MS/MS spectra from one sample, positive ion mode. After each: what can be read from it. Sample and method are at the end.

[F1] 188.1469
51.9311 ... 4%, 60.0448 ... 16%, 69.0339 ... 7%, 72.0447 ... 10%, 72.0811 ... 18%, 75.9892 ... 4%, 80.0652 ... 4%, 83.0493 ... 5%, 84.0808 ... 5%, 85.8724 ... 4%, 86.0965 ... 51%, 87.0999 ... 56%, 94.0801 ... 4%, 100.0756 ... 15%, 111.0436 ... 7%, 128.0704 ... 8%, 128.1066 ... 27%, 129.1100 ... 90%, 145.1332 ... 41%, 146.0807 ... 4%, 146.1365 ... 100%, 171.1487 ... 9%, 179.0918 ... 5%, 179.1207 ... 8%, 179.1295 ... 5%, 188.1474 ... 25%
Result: The ion is C9H19N2O2+. What was isolated is the M+1 isotope of that ion. Retention 5.6 min.

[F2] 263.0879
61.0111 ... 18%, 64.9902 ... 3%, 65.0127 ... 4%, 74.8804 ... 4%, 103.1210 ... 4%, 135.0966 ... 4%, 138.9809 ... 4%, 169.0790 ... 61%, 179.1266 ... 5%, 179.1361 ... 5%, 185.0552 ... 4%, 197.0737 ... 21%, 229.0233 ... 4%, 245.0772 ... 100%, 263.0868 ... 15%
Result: Ranked ion formulas (unconfirmed): C10H19N2O2S2+ (48% of fragment height). Losses from the precursor: H2O to 245.0772. Retention 5.5 min.

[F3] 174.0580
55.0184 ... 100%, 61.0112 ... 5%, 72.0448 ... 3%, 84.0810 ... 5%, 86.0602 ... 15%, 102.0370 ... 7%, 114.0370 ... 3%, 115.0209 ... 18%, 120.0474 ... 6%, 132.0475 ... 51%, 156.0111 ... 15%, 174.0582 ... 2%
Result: Tentative composition C7H12NO2S+. Retention 5.5 min.
Peak formulas, by exact mass: m/z 55.0184 C3H3O+; m/z 61.0112 C2H5S+; m/z 84.0810 C5H10N+ (loss of C2H2O2S); m/z 86.0602 C4H8NO+ (loss of C3H4OS); m/z 102.0370 C4H8NS+ (loss of C3H4O2); m/z 115.0209 C5H7OS+ (loss of C2H5NO); m/z 120.0474 C4H10NOS+ (loss of C3H2O); m/z 132.0475 C5H10NOS+ (loss of C2H2O); m/z 174.0582 C7H12NO2S+ precursor
Structure candidates for C7H11NO2S [M+H]+, most likely first: S-(2-acetamidoethyl) prop-2-enethioate, C=CC(=O)SCCNC(C)=O 23%; something else 77%

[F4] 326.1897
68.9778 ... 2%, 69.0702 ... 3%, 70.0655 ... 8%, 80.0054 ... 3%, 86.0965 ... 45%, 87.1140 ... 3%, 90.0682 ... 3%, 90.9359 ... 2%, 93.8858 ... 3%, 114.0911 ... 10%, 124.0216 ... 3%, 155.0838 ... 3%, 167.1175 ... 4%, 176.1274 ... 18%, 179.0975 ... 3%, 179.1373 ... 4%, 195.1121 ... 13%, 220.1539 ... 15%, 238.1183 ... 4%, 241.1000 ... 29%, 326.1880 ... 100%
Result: Small ions: 167.1175 C9H15N2O+, 114.0911 C6H12NO+, 86.0965 C5H12N+, 69.0702 C5H9+. Retention 5.5 min.

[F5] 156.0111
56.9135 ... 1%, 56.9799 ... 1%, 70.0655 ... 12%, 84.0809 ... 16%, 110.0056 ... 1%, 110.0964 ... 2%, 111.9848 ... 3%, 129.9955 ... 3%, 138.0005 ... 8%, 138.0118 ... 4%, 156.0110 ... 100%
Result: The ion is C6H6NO2S+. This ion alone may not settle the call. Retention 5.4 min.

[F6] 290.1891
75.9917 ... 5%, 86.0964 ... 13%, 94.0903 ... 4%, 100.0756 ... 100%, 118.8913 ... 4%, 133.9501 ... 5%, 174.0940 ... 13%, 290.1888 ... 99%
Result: Ranked ion formulas (unconfirmed): C13H28N3O2S+ (67% of fragment height). If right, neutral C13H27N3O2S, [M+H]+. Assuming C13H28N3O2S+: main product ions: 174.0940 C8H16NOS+, 100.0756 C5H10NO+, 86.0964 C5H12N+. Retention 5.5 min.

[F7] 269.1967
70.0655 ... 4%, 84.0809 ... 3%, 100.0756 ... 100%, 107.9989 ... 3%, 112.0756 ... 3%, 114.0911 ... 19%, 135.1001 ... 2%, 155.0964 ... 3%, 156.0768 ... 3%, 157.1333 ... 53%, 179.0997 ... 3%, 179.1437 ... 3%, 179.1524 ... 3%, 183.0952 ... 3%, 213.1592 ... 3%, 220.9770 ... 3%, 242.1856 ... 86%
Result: Ranked ion formulas (unconfirmed): C13H25N4O2+ (74% of fragment height). If right, neutral C13H24N4O2, [M+H]+. Assuming C13H25N4O2+: fragments: 242.1856 C12H24N3O2+, 157.1333 C8H17N2O+, 114.0911 C6H12NO+, 100.0756 C5H10NO+. Losses from the precursor: HCN to 242.1856. Retention 5.5 min.

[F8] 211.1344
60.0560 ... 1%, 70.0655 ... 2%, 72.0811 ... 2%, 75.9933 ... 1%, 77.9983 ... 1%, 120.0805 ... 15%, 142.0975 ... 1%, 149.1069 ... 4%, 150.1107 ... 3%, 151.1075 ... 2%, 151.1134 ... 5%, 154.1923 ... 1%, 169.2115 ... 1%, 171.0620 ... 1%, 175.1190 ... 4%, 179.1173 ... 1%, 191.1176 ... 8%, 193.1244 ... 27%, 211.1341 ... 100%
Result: The ion is C11H17N2O2+. What was isolated is the M+2 isotope of that ion. Retention 5.6 min.

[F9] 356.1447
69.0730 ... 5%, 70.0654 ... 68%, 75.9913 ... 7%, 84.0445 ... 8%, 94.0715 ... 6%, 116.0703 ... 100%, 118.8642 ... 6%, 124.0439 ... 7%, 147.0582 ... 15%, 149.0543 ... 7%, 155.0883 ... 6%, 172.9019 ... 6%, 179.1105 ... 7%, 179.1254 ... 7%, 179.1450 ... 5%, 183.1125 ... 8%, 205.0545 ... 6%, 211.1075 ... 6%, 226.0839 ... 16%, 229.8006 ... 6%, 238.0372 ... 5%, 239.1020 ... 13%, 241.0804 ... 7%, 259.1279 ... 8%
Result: Tentative composition C15H22N3O7+. Retention 5.7 min.
Peak formulas, by exact mass: m/z 70.0654 C4H8N+; m/z 84.0445 C4H6NO+; m/z 116.0703 C5H10NO2+; m/z 183.1125 C9H15N2O2+; m/z 211.1075 C10H15N2O3+; m/z 226.0839 C11H14O5+•; m/z 239.1020 C11H15N2O4+; m/z 259.1279 C11H19N2O5+ (loss of C4H3NO2)

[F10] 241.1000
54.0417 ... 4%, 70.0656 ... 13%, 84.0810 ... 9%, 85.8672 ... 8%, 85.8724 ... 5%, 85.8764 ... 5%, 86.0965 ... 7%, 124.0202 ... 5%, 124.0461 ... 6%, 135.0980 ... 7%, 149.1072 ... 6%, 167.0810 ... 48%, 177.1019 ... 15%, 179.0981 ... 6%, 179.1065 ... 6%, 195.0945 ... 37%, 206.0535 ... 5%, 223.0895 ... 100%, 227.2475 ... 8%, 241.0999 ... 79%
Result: Tentative composition C11H17N2O2S+. Retention 5.5 min.
Peak formulas, by exact mass: m/z 70.0656 C4H8N+; m/z 84.0810 C5H10N+; m/z 86.0965 C5H12N+; m/z 149.1072 C9H13N2+ (loss of C2H4O2S); m/z 167.0810 C8H11N2O2+ (loss of C3H6S); m/z 177.1019 C10H13N2O+ (loss of CH4OS); m/z 179.1065 C11H15O2+ (loss of H2N2S); m/z 195.0945 C10H15N2S+ (loss of CH2O2); m/z 223.0895 C11H15N2OS+ (loss of H2O); m/z 241.0999 C11H17N2O2S+ precursor

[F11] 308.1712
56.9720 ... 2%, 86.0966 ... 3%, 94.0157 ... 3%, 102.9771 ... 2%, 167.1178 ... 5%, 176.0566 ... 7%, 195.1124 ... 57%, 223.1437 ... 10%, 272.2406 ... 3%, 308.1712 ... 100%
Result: Ranked ion formulas (unconfirmed): C14H22N5O3+ (80% of fragment height). If right, neutral C14H21N5O3, [M+H]+. Assuming C14H22N5O3+: peaks explained: 223.1437 C12H19N2O2+, 195.1124 C10H15N2O2+, 176.0566 C7H6N5O+, 167.1178 C9H15N2O+, 86.0966 C5H12N+. Retention 5.4 min.

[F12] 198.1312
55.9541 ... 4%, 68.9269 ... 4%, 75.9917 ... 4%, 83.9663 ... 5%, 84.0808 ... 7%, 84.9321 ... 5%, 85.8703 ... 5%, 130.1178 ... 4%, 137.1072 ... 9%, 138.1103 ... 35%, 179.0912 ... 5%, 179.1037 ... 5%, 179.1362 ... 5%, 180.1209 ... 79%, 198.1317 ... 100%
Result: Tentative composition C10H17N2O2+. What was isolated is the M+1 isotope of that ion. Retention 5.6 min.

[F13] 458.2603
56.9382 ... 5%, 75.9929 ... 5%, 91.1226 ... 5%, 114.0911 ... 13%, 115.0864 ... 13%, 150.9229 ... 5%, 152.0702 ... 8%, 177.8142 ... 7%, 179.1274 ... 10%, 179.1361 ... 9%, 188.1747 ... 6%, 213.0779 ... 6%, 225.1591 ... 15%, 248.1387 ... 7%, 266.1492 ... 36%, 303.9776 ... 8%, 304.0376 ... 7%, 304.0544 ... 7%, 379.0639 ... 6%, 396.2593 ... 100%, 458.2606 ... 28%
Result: Small ions: 152.0702 C8H10NO2+, 115.0864 C5H11N2O+, 114.0911 C6H12NO+. Retention 5.5 min.

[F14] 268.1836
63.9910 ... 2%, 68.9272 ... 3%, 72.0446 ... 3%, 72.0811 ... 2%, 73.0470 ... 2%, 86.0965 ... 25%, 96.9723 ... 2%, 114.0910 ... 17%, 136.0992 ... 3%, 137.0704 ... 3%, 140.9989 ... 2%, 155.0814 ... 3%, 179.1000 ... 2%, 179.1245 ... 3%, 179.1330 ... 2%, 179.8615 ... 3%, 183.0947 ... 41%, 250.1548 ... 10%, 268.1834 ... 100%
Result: Tentative composition C14H26N3S+. This scan alone may not settle the call. Retention 5.4 min.
Peak formulas, by exact mass: m/z 72.0811 C4H10N+; m/z 86.0965 C5H12N+; m/z 183.0947 C9H15N2S+ (loss of C5H11N); m/z 268.1834 C14H26N3S+ precursor

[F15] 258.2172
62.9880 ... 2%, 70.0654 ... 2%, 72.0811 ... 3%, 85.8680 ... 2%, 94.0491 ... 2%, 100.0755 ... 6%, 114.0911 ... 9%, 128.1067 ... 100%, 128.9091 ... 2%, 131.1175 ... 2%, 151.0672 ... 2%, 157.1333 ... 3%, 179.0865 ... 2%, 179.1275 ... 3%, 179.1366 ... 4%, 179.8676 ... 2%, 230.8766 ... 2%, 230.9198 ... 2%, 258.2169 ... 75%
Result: Ion C13H28N3O2+, likely [M+H]+ of C13H27N3O2; structure open. Retention 5.4 min.
Peak formulas, by exact mass: m/z 100.0755 C5H10NO+; m/z 114.0911 C6H12NO+; m/z 128.1067 C7H14NO+; m/z 258.2169 C13H28N3O2+ precursor
Structure candidates for C13H27N3O2 [M+H]+, most likely first: CCCC(=O)NCCCCNCCCNC(C)=O (in silico) 12%; CCCC(=O)NCCCNCCCCNC(C)=O (in silico) 7%; something else 81%

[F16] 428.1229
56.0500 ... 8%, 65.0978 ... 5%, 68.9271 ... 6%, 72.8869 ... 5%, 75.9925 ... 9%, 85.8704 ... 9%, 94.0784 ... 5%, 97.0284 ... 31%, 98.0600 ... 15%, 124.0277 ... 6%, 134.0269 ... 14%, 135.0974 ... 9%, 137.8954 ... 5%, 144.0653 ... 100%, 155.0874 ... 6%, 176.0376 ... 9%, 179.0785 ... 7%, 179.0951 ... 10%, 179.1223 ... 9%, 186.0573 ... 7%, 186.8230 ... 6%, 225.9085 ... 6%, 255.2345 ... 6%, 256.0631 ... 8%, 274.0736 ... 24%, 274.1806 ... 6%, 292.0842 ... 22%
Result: Tentative composition C16H22N5O7S+. Retention 5.7 min.
Peak formulas, by exact mass: m/z 56.0500 C3H6N+; m/z 97.0284 C5H5O2+; m/z 98.0600 C5H8NO+; m/z 134.0269 C4H8NO2S+; m/z 144.0653 C6H10NO3+; m/z 176.0376 C6H10NO3S+; m/z 179.0951 C5H15N4OS+; m/z 186.0573 C8H12NO2S+; m/z 256.0631 C11H14NO4S+; m/z 274.0736 C11H16NO5S+; m/z 292.0842 C11H18NO6S+

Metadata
Study design: Untargeted comparative metabolomics of C. elegans wild type and hacl-1 alpha-oxidation mutants, including citronellic acid supplementation and cyclopropane-lipid-deficient bacterial diet. These runs are pooled samples used for MS/MS acquisition.
Run type: pooled QC
Method: positive ionization, MS/MS, C18 HPLC-HRMS
Data set: Comparative metabolomics with Metaboseek reveals functions of peroxisomal alpha-oxidation in C. elegans
MassIVE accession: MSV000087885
